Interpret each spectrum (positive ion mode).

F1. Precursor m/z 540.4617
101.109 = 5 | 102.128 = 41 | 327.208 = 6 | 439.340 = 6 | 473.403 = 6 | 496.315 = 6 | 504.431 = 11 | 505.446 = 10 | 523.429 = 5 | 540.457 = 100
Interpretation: Small ions: 102.128 C6H16N+. Ranked ion formulas (unconfirmed): C32H62NO5+, score 0.49. It comes off at 4.0 min.

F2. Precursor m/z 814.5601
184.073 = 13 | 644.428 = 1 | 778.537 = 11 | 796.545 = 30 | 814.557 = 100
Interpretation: Tentative composition C44H81NO10P+. Class: Glycerophospholipids. Confidence 0.83. It comes off at 3.8 min.
Assigned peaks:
m/z 814.557 C44H81NO10P+ precursor
m/z 796.545 C44H79NO9P+ loss of H2O
m/z 778.537 C44H77NO8P+ loss of 2 H2O
m/z 184.073 C5H15NO4P+

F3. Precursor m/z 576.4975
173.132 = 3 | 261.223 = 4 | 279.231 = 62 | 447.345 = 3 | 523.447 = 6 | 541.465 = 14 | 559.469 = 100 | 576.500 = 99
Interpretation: Likely formula C36H62O4 ([M+NH4]+, ion C36H66NO4+). It comes off at 4.3 min.

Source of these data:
Sample: run type: pooled QC
Study: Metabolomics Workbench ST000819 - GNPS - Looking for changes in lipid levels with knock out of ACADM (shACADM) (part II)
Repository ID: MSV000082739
